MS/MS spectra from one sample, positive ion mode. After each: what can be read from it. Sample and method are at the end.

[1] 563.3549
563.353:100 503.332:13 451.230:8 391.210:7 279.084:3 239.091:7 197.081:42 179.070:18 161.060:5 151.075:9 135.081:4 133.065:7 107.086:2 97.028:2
Mass differences fit C2H4O2 to 503.332. By mass alone: 107.086 C8H11+. No formula scored well. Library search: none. Elutes at 5.9 min.

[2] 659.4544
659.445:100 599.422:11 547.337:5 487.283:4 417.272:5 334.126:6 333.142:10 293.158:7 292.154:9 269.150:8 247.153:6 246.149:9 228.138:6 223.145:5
No formula scored well. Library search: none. Elutes at 5.9 min.

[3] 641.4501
641.450:44[C36H62N2NaO6+ precursor] 477.319:100 417.298:8 388.247:5 365.194:8 335.196:22 317.186:20 305.172:4 293.171:6 289.191:6 271.181:6[C17H23N2O+] 205.170:14[C13H21N2+] 171.065:20[C8H11O4+] 153.055:5[C8H9O3+]
Best ion formula, uncertain: C36H62N2NaO6+. This ion alone may not settle the call. Elutes at 5.9 min.

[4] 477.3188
477.319:100[C26H46NaO6+ precursor] 417.298:5[C24H42NaO4+ loss of C2H4O2] 365.194:9[C18H30NaO6+ loss of C8H16] 305.172:3[C16H26NaO4+ loss of C10H20O2] 171.065:41[C8H11O4+] 153.055:13[C8H9O3+] 135.044:2[C8H7O2+] 125.060:7[C7H9O2+]
Ion C26H46NaO6+, likely [M+Na]+ of C26H46O6; structure open. Elutes at 5.9 min.
Candidates for C26H46O6 [M+Na]+, with the chance of each: CCCCC(CC)COC(=O)C1CCC(OC(C)=O)CC1C(=O)OCC(CC)CCCC (in silico): 6% | CCCCC(CC)COC(=O)C1CC(OC(C)=O)CC(C(=O)OCC(CC)CCCC)C1 (in silico): 4% | not listed: 90%

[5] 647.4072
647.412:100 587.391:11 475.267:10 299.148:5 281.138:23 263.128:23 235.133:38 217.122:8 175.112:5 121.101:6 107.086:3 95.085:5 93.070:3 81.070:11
By mass alone: 121.101 C9H13+, 107.086 C8H11+, 95.085 C7H11+, 93.070 C7H9+, 81.070 C6H9+. Ranked ion formulas (unconfirmed): C37H60O7P+, score 0.33. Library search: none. Elutes at 5.9 min.

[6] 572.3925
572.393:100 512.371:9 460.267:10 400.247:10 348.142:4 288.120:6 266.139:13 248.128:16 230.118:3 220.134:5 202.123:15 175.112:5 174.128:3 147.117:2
Mass differences fit C2H4O2 to 512.371. By mass alone: 174.128 C12H16N+, 147.117 C11H15+. Ranked ion formulas (unconfirmed): C27H59NO9P+, score 0.09. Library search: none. Elutes at 5.9 min.

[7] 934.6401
731.413:15 675.353:18 637.300:15[C36H45O10+] 619.290:19 581.239:20[C32H37O10+] 563.230:20 527.301:66[C31H43O7+] 471.238:66[C27H35O7+] 415.176:100[C23H27O7+] 219.175:47[C15H23O+] 163.112:41[C11H15O+] 149.060:18[C9H9O2+] 107.049:18[C7H7O+ hydroxybenzyl] 83.049:19[C5H7O+]
Likely CC(C)(C)c1cc(CCC(=O)OCC(CO)(COC(=O)CCc2cc(C(C)(C)C)c(O)c(C(C)(C)C)c2)COC(=O)CCc2cc(C(C)(C)C)c(O)c(C(C)(C)C)c2)cc(C(C)(C)C)c1O (C56H84O10, [M+NH4]+). Elutes at 6.0 min.
Candidates for C56H84O10 [M+NH4]+, with the chance of each: CC(C)(C)c1cc(CCC(=O)OCC(CO)(COC(=O)CCc2cc(C(C)(C)C)c(O)c(C(C)(C)C)c2)COC(=O)CCc2cc(C(C)(C)C)c(O)c(C(C)(C)C)c2)cc(C(C)(C)C)c1O: 74% | not listed: 26%

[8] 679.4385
679.440:100[C36H64NaO10+ precursor] 619.421:5 538.491:4 257.102:20[C12H17O6+] 239.092:76[C12H15O5+] 221.081:17[C12H13O4+] 211.097:15[C11H15O4+] 193.086:21[C11H13O3+] 175.076:4[C11H11O2+] 165.091:6[C10H13O2+]
Best ion formula, uncertain: C36H64NaO10+. Elutes at 6.0 min.

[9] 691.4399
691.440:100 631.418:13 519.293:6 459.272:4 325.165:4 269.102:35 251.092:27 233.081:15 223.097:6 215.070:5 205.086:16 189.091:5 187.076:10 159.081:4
Mass differences fit C2H4O2 to 631.418. No formula scored well. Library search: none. Elutes at 6.0 min.

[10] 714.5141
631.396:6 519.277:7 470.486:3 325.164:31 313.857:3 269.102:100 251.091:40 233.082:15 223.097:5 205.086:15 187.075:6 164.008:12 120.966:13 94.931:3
Ranked ion formulas (unconfirmed): C37H73NNaO10+, score 0.10. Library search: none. Elutes at 6.1 min.

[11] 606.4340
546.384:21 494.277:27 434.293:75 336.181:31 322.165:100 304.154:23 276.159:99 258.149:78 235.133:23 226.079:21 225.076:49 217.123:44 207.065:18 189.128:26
Ranked ion formulas (unconfirmed): C35H60NO7+, score 0.22. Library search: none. Elutes at 6.1 min.

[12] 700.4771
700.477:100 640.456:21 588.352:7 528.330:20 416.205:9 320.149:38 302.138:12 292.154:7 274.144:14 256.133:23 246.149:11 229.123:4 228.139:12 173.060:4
Mass differences fit C2H4O2 to 640.456. Ranked ion formulas (unconfirmed): C41H66NO8+, score 0.20. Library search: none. Elutes at 6.1 min.

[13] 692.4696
692.472:100[C37H67NNaO9+ precursor] 632.451:43[C35H63NNaO7+ loss of C2H4O2] 610.469:17 551.503:5[C35H67O4+ loss of C2NNaO5] 520.326:14[C27H47NNaO7+ loss of C10H20O2] 498.343:6 284.149:8 256.155:8[C13H22NO4+] 238.143:5[C13H20NO3+] 228.086:10[C10H14NO5+] 211.060:11[C10H11O5+] 200.092:9[C9H14NO4+] 182.081:16[C9H12NO3+] 98.060:5[C5H8NO+]
Ion C37H67NNaO9+, likely [M+Na]+ of C37H67NO9; structure open. Elutes at 6.1 min.

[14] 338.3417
338.342:100[C22H44NO+ precursor] 321.315:31[C22H41O+ loss of NH3] 303.304:26[C22H39+ loss of H2O + NH3] 149.133:17[C11H17+ loss of C11H27NO] 135.117:23[C10H15+] 121.101:20[C9H13+] 114.091:15[C6H12NO+] 111.117:20[C8H15+] 109.101:19[C8H13+] 107.086:14[C8H11+] 97.101:42[C7H13+] 95.086:27[C7H11+] 83.086:41[C6H11+] 81.070:25[C6H9+]
Ion C22H44NO+, likely [M+H]+ of C22H43NO; structure open. Class: Fatty Acyls. Elutes at 6.2 min.

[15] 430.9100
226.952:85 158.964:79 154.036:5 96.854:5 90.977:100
Likely inorganic or metal-containing ion. Elutes at 6.6 min.

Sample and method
Organism or sample type: Bacillus subtilis
MS platform: Q Exactive
This injection: material: whole cells; medium: LB
Project: Bacilus subtilis fungus interaction II
Accession: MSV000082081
